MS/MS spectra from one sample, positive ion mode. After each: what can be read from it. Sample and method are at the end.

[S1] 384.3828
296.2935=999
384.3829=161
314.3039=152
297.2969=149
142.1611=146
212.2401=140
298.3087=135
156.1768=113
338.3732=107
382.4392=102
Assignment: Ion formula C24H50NO2+; adduct and structure open. A better scan would help confirm this. Elutes at 540 s.

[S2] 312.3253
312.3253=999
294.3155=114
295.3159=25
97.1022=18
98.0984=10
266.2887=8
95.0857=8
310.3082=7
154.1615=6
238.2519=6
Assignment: Ion C20H42NO+, likely [M+H]+ of C20H41NO; structure open. Elutes at 537 s.
Peak assignments: 312.3253 C20H42NO+ precursor; 294.3155 C20H40N+ (loss of H2O); 97.1022 C7H13+; 95.0857 C7H11+

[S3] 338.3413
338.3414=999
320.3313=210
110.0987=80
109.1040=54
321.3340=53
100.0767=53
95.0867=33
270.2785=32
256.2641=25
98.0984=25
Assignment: Ion formula C22H44NO+; adduct and structure open. A better scan would help confirm this. Elutes at 541 s.
Peak assignments: 338.3414 C22H44NO+ precursor; 320.3313 C22H42N+ (loss of H2O); 270.2785 C17H36NO+ (loss of C5H8); 256.2641 C16H34NO+ (loss of C6H10); 100.0767 C5H10NO+; 95.0867 C7H11+

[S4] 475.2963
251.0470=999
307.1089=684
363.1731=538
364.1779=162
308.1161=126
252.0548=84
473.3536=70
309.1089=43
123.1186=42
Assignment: Ion C28H44O4P+, likely [M+H]+ of C28H43O4P; structure open. Likely class: Organic phosphoric acids and derivatives. Elutes at 539 s.
Peak assignments: 363.1731 C20H28O4P+; 307.1089 C16H20O4P+; 251.0470 C12H12O4P+
Structure candidates for C28H43O4P [M+H]+, most likely first: bis(2,4-ditert-butylphenyl) hydrogen phosphate, CC(C)(C)c1ccc(OP(=O)(O)Oc2ccc(C(C)(C)C)cc2C(C)(C)C)c(C(C)(C)C)c1 30%; bis(2,6-ditert-butylphenyl) hydrogen phosphate, CC(C)(C)c1cccc(C(C)(C)C)c1OP(=O)(O)Oc1c(C(C)(C)C)cccc1C(C)(C)C 7%; CC(C)(C)CC(C)(C)c1ccc(OP(=O)(O)Oc2ccc(C(C)(C)CC(C)(C)C)cc2)cc1 4%; bis(3,5-ditert-butylphenyl) hydrogen phosphate, CC(C)(C)c1cc(OP(=O)(O)Oc2cc(C(C)(C)C)cc(C(C)(C)C)c2)cc(C(C)(C)C)c1 3%; not listed 56%

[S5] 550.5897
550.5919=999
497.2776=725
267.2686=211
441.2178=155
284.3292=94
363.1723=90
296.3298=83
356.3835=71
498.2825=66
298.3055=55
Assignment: Tentative composition C37H76NO+. A better scan would help confirm this. Elutes at 538 s.

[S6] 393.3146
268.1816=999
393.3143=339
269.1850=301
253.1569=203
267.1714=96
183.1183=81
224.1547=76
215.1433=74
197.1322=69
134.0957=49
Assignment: Tentative composition C28H41O+. A better scan would help confirm this. Elutes at 537 s.
Peak assignments: 393.3143 C28H41O+ precursor; 268.1816 C19H24O+•; 215.1433 C15H19O+; 197.1322 C15H17+; 183.1183 C14H15+
Structure candidates for C28H40O [M+H]+, most likely first: Ergosta-4,6,8(14),22-tetraen-3-one, CC(C)C(C)C=CC(C)C1CCC2=C3C=CC4=CC(=O)CCC4(C)C3CCC21C 17%; CC(C)C(C)C=CC(C)C1CCC2C3C=CC4=CC(=O)CCC4(C)C3=CCC12C 9%; 24-methylenecholesta-4,6,8(14)-trien-3-one, C=C(CCC(C)C1CCC2=C3C=CC4=CC(=O)CCC4(C)C3CCC21C)C(C)C 4%; not listed 70%

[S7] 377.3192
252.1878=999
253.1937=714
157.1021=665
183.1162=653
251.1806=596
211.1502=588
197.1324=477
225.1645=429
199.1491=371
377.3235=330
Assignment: Tentative composition C28H41+. Elutes at 535 s.
Peak assignments: 377.3235 C28H41+ precursor; 252.1878 C19H24+•; 251.1806 C19H23+; 225.1645 C17H21+; 211.1502 C16H19+; 199.1491 C15H19+; 197.1324 C15H17+; 157.1021 C12H13+
Structure candidates, most likely first: CC(C)C(C)C=CC(C)C1CC=C2C3=C(CCC21C)C1(C)CCC(O)CC1=CC3 as [M+H-H2O]+ 8%; CC(C)C(C)C=CC(C)C1CCC2C3=CC=C4C=CCCC4(C)C3=CCC21C as [M+H]+ 7%; not listed 85%

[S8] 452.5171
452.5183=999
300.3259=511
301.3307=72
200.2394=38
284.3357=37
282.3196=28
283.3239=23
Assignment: Tentative composition C31H66N+. Elutes at 535 s.

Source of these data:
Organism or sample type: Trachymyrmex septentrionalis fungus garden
Acquired on: maXis
Study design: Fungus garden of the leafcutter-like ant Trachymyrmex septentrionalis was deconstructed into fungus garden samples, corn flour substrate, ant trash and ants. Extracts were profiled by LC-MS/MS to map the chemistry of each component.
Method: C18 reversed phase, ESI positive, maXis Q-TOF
Extract: dichloromethane:methanol 2:1
Material: fungus garden
Title: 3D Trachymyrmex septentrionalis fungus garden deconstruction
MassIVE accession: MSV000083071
